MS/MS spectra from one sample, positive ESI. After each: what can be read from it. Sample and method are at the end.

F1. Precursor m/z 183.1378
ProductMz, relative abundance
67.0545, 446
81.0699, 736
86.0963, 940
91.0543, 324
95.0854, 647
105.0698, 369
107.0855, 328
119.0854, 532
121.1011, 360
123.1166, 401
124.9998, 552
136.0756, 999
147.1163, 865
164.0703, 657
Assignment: Mass differences fit 2 H2O to 147.1163, C2H4O2 to 123.1166. By mass alone: 123.1166 C9H15+, 121.1011 C9H13+, 107.0855 C8H11+, 95.0854 C7H11+, 81.0699 C6H9+, 67.0545 C5H7+. RT 202 s.

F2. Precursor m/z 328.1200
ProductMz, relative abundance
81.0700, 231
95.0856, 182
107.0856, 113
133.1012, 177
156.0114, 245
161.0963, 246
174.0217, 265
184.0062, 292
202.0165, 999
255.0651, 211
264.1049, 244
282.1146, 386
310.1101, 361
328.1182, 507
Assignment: Formula candidates: C15H22NO5S+, score 0.76. Top candidate: [M+H]+ of C15H21NO5S. Under C15H22NO5S+: assigned ions: 310.1101 C15H20NO4S+, 282.1146 C14H20NO3S+, 264.1049 C14H18NO2S+, 202.0165 C7H8NO4S+, 184.0062 C7H6NO3S+, 174.0217 C6H8NO3S+, 161.0963 C11H13O+, 156.0114 C6H6NO2S+, 133.1012 C10H13+, 107.0856 C8H11+, 95.0856 C7H11+, 81.0700 C6H9+. Mass differences fit H2O to 310.1101, CH2O2 to 282.1146, CH2O2 + H2O to 264.1049. RT 215 s.

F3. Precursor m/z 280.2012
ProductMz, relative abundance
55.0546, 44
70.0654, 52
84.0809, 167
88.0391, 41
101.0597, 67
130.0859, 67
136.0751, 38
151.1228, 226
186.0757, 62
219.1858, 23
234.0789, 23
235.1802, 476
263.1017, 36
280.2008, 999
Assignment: Ion formula probably C15H26N3O2+. RT 25 s.
Peaks:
- 55.0546: C4H7+
- 70.0654: C4H8N+
- 84.0809: C5H10N+
- 88.0391: C3H6NO2+
- 101.0597: C5H9O2+
- 130.0859: C6H12NO2+
- 136.0751: C8H10NO+
- 151.1228: C9H15N2+
- 219.1858: C14H23N2+ (CH3NO2 lost)
- 235.1802: C14H23N2O+ (CH3NO lost)
- 280.2008: C15H26N3O2+ (precursor)

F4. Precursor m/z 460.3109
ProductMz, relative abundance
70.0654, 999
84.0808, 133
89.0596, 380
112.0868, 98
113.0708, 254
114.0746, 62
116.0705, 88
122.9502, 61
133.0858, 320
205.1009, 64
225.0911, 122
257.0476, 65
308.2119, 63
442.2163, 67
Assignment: Ion formula probably C20H46NO10+. This scan alone may not settle the call. RT 159 s.
Peaks:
- 89.0596: C4H9O2+
- 133.0858: C6H13O3+
- 205.1009: C16H13+

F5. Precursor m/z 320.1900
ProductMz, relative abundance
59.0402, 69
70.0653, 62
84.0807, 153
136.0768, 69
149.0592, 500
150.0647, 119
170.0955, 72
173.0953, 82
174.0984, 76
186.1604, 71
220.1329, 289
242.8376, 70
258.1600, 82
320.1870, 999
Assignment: By mass alone: 84.0807 C5H10N+, 70.0653 C4H8N+. Possible markers: 84.0807 (lysine or pipecolate immonium). RT 155 s.

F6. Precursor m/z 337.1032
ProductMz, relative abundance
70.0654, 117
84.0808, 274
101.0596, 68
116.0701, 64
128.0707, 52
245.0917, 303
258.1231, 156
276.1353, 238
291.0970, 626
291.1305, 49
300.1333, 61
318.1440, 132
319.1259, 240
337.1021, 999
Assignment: Formula candidates: C15H17N2O7+, score 0.79. Top candidate: [M+H]+ of C15H16N2O7. Under C15H17N2O7+: fragment formulas: 291.0970 C14H15N2O5+, 245.0917 C13H13N2O3+, 128.0707 C6H10NO2+, 116.0701 C5H10NO2+, 101.0596 C5H9O2+, 84.0808 C5H10N+, 70.0654 C4H8N+. Mass differences fit CH2O2 to 291.0970. RT 32 s.

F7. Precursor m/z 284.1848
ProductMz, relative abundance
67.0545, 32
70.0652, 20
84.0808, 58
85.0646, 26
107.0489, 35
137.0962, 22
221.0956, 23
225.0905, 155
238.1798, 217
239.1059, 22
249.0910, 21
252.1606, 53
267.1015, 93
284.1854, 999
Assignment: Ion formula probably C15H26NO4+. RT 204 s.
Peaks:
- 67.0545: C5H7+
- 70.0652: C4H8N+
- 84.0808: C5H10N+
- 85.0646: C5H9O+
- 107.0489: C7H7O+
- 137.0962: C9H13O+
- 238.1798: C14H24NO2+ (CH2O2 lost)
- 284.1854: C15H26NO4+ (precursor)

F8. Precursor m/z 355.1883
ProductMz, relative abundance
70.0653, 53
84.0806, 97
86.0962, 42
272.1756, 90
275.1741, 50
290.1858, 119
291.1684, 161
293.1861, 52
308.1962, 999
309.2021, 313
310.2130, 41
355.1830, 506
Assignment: By mass alone: 84.0806 C5H10N+, 70.0653 C4H8N+. RT 137 s.

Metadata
Organism or sample type: Mus musculus
Instrument: Q Exactive
Sample metadata: latitude and longitude as deposited: 42.06 N, 87.67 W; extract: methanol-water (1:1); time: surgery; material: stool; sleep: sleep deprivation; strain: C57BL/6N; method: C18 reverse phase, positive mode, Q Exactive; treatment: BBS (control)
Dataset: ONR Primary - Stool
